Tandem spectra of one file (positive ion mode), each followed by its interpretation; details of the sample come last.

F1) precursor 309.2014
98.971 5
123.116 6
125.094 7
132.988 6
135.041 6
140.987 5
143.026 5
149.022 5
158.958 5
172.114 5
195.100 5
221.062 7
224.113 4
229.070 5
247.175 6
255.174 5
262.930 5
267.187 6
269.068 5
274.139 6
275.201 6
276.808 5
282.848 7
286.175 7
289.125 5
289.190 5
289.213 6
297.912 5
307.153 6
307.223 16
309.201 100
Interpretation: Ion formula probably C16H30NaO4+. This scan alone may not settle the call. RT = 415 s

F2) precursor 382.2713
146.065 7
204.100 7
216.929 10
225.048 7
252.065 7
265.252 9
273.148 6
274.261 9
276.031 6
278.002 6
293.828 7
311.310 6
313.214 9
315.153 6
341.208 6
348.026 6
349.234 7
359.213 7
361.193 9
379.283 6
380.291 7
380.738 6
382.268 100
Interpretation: Ion formula C23H37NNaO2+; adduct and structure open. Another ion of the same compound would help confirm this. RT = 412 s

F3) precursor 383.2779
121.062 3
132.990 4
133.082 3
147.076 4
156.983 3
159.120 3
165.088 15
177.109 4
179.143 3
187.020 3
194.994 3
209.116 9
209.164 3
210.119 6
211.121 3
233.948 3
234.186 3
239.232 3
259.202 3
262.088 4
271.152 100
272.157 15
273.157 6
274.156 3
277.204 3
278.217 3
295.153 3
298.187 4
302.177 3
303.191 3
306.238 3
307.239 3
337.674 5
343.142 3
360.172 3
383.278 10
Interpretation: Ion formula probably C22H39O5+. Another ion of the same compound would help confirm this. (p = 0.52). RT = 333 s.
Peak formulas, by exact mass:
- m/z 209.116 C12H17O3+
- m/z 271.152 C14H23O5+
- m/z 383.278 precursor

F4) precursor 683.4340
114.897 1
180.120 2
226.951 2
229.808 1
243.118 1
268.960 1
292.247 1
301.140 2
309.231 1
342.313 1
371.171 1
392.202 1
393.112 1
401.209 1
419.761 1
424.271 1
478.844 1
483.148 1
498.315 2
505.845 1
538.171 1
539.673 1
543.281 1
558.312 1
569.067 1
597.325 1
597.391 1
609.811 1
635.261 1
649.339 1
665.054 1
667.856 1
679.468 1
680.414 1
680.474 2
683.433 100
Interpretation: Ion formula probably C35H64NaO11+. Another ion of the same compound would help confirm this. RT = 372 s

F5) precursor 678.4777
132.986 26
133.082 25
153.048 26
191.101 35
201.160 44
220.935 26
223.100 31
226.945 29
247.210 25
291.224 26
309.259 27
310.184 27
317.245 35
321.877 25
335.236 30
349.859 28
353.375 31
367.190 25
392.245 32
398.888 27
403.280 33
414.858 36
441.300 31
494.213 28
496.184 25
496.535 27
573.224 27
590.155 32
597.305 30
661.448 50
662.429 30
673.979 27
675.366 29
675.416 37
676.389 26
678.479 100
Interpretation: Ion formula probably C35H68NO11+. This scan alone may not settle the call. Much of the strong signal is not assigned to this ion. RT = 373 s

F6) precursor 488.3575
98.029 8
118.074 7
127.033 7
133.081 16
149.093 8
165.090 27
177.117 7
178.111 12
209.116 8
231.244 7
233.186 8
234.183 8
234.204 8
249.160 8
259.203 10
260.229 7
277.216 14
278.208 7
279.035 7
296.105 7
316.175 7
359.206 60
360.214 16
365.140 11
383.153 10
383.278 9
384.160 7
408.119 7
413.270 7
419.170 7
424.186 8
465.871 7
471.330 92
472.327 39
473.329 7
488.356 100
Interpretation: Ion formula C26H50NO7+; adduct and structure open. This scan alone may not settle the call. (p = 0.93). RT = 330 s.
Peak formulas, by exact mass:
- m/z 165.090 C10H13O2+
- m/z 209.116 C12H17O3+
- m/z 234.204 C12H28NO3+
- m/z 259.203 C18H27O+
- m/z 316.175 C15H26NO6+
- m/z 359.206 C18H31O7+
- m/z 383.278 C22H39O5+
- m/z 471.330 C26H47O7+
- m/z 472.327 C25H46NO7+
- m/z 488.356 precursor

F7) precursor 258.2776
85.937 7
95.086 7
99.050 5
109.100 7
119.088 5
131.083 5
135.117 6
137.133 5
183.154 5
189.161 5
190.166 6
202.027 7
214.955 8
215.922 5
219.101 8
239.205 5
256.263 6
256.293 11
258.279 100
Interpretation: Ion formula probably C16H36NO+. This scan alone may not settle the call. RT = 336 s

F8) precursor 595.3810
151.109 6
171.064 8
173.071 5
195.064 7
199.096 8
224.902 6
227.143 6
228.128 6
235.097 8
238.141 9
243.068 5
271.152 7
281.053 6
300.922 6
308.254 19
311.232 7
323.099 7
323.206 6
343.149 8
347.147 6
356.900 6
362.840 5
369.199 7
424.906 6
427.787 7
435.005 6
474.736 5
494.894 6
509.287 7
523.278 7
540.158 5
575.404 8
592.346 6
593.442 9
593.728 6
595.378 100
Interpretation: Ion formula probably C31H56NaO9+. Another ion of the same compound would help confirm this. RT = 374 s

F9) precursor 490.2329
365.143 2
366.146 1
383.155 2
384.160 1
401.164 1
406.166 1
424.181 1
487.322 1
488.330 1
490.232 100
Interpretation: Likely formula C25H38ClNO5 ([M+Na]+, ion C25H38ClNNaO5+). Another ion of the same compound would help confirm this. (p = 0.74). RT = 367 s.
Peak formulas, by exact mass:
- m/z 384.160 C19H27ClNO5+
- m/z 424.181 C20H32ClNNaO5+
- m/z 490.232 precursor

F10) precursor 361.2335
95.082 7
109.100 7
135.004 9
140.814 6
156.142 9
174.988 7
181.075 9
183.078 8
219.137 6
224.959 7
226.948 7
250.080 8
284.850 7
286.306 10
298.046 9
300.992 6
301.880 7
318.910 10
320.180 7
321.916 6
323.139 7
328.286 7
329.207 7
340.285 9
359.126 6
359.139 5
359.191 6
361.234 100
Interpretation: Ion formula probably C20H34NaO4+. Another ion of the same compound would help confirm this. RT = 339 s

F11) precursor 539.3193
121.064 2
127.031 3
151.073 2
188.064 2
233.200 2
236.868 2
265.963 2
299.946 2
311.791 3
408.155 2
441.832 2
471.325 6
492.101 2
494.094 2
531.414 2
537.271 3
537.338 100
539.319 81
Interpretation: Ion formula C27H48NaO9+; adduct and structure open. Another ion of the same compound would help confirm this. RT = 331 s

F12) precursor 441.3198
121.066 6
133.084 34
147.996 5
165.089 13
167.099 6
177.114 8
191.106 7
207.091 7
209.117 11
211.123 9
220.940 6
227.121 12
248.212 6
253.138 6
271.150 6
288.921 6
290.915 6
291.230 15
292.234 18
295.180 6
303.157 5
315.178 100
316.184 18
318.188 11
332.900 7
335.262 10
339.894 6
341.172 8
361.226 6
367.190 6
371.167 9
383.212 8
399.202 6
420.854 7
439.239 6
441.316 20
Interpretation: Ion formula probably C25H45O6+. This scan alone may not settle the call. (p = 0.70). RT = 386 s.
Candidates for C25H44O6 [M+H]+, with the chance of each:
- 21% CCCCCCC(C)(C)c1ccc(OCCOCCOCCOCCOCCO)cc1
- 11% CCCCCCCCCc1ccc(OCCOCCOCCOCCOCCO)cc1
- 68% not listed
Peak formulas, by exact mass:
- m/z 121.066 C8H9O+
- m/z 165.089 C10H13O2+
- m/z 191.106 C12H15O2+
- m/z 209.117 C12H17O3+
- m/z 291.230 C19H31O2+
- m/z 315.178 C16H27O6+
- m/z 441.316 precursor

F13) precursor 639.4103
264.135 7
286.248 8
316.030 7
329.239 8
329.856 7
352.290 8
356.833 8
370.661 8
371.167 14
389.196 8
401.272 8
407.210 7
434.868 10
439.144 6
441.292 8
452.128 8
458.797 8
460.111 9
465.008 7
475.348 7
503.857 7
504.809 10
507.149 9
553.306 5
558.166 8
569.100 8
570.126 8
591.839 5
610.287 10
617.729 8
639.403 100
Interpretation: Ion formula probably C33H60NaO10+. Another ion of the same compound would help confirm this. RT = 369 s

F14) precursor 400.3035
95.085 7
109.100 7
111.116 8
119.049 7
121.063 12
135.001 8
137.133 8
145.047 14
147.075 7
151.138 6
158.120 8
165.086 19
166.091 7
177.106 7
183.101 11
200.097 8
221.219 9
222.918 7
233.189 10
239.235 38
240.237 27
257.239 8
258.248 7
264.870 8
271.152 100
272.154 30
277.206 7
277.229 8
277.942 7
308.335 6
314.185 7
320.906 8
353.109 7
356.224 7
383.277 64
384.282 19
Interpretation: [M+NH4]+ of C22H38O5; best candidate, uncertain: Triton X-45(n=4), CC(C)(C)CC(C)(C)c1ccc(OCCOCCOCCOCCO)cc1. This scan alone may not settle the call. (p = 0.62). RT = 335 s.
Candidates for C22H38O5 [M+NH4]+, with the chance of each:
- 62% Triton X-45(n=4), CC(C)(C)CC(C)(C)c1ccc(OCCOCCOCCOCCO)cc1
- 38% not listed
Peak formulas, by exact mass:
- m/z 95.085 C7H11+
- m/z 109.100 C8H13+
- m/z 111.116 C8H15+
- m/z 119.049 C8H7O+
- m/z 121.063 C8H9O+
- m/z 137.133 C10H17+
- m/z 183.101 C10H15O3+
- m/z 239.235 C16H31O+
- m/z 271.152 C14H23O5+
- m/z 383.277 C22H39O5+

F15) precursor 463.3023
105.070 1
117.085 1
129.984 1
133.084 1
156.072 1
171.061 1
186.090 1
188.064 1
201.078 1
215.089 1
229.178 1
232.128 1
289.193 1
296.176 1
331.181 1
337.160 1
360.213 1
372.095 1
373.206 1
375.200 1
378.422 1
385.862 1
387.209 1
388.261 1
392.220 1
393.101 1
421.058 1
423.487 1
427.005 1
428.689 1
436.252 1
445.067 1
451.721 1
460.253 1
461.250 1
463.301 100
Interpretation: Ion formula probably C25H44NaO6+. Another ion of the same compound would help confirm this. RT = 380 s

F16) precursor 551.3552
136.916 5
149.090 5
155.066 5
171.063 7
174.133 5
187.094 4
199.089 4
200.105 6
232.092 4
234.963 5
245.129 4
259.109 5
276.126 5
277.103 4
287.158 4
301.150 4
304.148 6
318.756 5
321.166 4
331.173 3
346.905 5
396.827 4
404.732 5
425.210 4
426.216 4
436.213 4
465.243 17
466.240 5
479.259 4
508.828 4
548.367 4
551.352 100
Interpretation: [M+Na]+ of C29H52O8; a weak lead is CCCCCCCCCc1ccc(OCCOCCOCCOCCOCCOCCOCCO)cc1 or something close to it. Another ion of the same compound would help confirm this. (p = 0.50). RT = 377 s.
Peak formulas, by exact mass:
- m/z 155.066 C6H12NaO3+
- m/z 187.094 C7H16NaO4+
- m/z 287.158 C16H24NaO3+
- m/z 321.166 C16H26NaO5+
- m/z 425.210 C20H34NaO8+
- m/z 465.243 C23H38NaO8+
- m/z 479.259 C24H40NaO8+
- m/z 551.352 precursor

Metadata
Source: Cyanobacteria
Instrument: maXis
Preparation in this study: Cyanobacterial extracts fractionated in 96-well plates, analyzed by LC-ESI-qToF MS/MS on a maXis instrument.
Method: LC-ESI-qToF MS/MS, maXis
Dataset: Cyanobacteria
